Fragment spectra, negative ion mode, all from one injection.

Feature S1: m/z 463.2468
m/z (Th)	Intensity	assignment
59.0125	63
78.9577	64
110.9842	52
185.0213	54	C4H10O6P-
195.1385	158	C12H19O2-
277.2173	142	C18H29O2-
295.2278	1000	C18H31O3-
296.2310	101
463.2466	176	precursor
Assignment: C22H40O8P-; most likely C22H41O8P as [M-H]-. No structure assigned. CE 27.5.
Structure candidates for C22H41O8P [M-H]-, most likely first: CCCCCC1OC1CC=CCCCCCCCC(=O)OCC(O)COP(=O)(O)OC (in silico), p=0.17; CCCCCC(O)C=CC=CCCCCCCCC(=O)OC(CO)COP(=O)(O)OC (in silico), p=0.03; none of these, p=0.80

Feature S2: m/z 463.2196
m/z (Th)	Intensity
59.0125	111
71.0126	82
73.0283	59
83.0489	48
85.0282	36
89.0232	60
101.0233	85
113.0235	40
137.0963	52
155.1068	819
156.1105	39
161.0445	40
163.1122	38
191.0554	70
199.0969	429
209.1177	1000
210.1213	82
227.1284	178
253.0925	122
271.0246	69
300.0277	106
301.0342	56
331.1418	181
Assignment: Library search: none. Formula candidates: C22H31N4O7-, score 0.33. CE 27.5.

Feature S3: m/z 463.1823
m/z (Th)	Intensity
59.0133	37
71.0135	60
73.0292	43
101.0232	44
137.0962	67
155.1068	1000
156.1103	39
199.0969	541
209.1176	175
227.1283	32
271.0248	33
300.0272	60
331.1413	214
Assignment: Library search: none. No confident formula. Losses from the precursor: C5H8O4 to 331.1413. By mass alone: 71.0135 C3H3O2-. CE 27.5.

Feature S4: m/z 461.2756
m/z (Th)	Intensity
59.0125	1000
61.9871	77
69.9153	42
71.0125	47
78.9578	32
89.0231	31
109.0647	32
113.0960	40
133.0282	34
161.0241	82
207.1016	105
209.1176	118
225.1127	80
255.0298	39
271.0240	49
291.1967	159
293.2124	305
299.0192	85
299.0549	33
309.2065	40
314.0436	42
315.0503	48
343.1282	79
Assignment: Ion formula probably C23H41O9-. CE 27.5.

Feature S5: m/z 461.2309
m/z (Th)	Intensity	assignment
57.0332	48
59.0124	43
78.9578	66
110.9840	53
113.0960	166
185.0213	52	C4H10O6P-
293.2122	1000	C18H29O3-
294.2154	103
461.2309	103	precursor
Assignment: C22H38O8P-; most likely C22H39O8P as [M-H]-. No structure assigned. CE 27.5.
Structure candidates for C22H39O8P [M-H]-, most likely first: CCC=CCC1OC1CC=CCCCCCCCC(=O)OCC(O)COP(=O)(O)OC (in silico), p=0.15; CCCCCC(=O)C=CC=CCCCCCCCC(=O)OCC(O)COP(=O)(O)OC (in silico), p=0.07; none of these, p=0.78

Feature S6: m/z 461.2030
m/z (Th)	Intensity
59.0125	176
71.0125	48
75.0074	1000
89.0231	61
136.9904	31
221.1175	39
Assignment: The ion is C21H33O11-. CE 27.5.

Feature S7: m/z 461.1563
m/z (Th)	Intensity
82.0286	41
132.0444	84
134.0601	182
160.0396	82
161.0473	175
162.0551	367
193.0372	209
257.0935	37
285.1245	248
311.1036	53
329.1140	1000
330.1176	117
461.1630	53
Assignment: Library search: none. No confident formula. Losses from the precursor: C5H8O4 to 329.1140, C6H8O6 to 285.1245. CE 27.5.

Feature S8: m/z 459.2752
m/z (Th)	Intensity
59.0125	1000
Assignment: Ion formula probably C27H39O6-. CE 27.5.

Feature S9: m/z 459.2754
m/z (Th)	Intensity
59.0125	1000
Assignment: Ion formula probably C27H39O6-. CE 27.5.

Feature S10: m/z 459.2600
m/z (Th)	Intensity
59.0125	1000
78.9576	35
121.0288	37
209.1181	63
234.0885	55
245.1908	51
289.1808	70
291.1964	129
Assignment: Ion formula probably C23H39O9-. CE 27.5.

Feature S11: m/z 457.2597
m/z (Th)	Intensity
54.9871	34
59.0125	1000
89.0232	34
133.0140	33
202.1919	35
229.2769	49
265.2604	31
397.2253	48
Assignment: Ion formula probably C27H37O6-. CE 27.5.

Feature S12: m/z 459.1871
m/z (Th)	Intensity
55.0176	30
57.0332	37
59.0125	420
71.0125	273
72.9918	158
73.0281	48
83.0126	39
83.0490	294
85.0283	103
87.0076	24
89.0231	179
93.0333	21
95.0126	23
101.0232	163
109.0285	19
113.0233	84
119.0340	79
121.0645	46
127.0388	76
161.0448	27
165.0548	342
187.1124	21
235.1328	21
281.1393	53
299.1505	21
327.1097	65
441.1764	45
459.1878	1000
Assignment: C21H31O11-; most likely C21H32O11 as [M-H]-. No structure assigned. CE 27.5.

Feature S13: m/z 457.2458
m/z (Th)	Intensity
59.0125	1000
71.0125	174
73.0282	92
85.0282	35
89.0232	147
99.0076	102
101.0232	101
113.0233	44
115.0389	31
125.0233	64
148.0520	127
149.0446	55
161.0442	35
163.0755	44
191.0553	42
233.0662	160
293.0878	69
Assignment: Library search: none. Formula candidates: C24H33N4O5-, score 0.41. CE 27.5.

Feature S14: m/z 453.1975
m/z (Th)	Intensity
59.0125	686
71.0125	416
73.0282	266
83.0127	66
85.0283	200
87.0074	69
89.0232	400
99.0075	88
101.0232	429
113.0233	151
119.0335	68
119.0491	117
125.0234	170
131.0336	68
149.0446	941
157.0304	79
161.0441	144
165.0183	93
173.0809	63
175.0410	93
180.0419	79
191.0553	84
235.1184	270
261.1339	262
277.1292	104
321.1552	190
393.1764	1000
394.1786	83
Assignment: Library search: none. No confident formula. Losses from the precursor: C2H4O2 to 393.1764, C5H8O4 to 321.1552. CE 27.5.

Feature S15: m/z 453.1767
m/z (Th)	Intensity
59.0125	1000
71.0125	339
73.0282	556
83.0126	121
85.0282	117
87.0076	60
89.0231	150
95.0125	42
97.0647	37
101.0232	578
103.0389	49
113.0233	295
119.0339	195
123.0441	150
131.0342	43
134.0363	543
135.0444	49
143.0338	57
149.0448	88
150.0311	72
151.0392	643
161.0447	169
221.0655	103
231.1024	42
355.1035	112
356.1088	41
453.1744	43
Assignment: C22H29O10-; most likely C22H30O10 as [M-H]-. No structure assigned. CE 27.5.

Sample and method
Organism listed for the study: Liriodendron chinense
Instrument: Q Exactive
Study: Reference metabolome of Liriodendron chinense, several tissues, redundant spectra removed
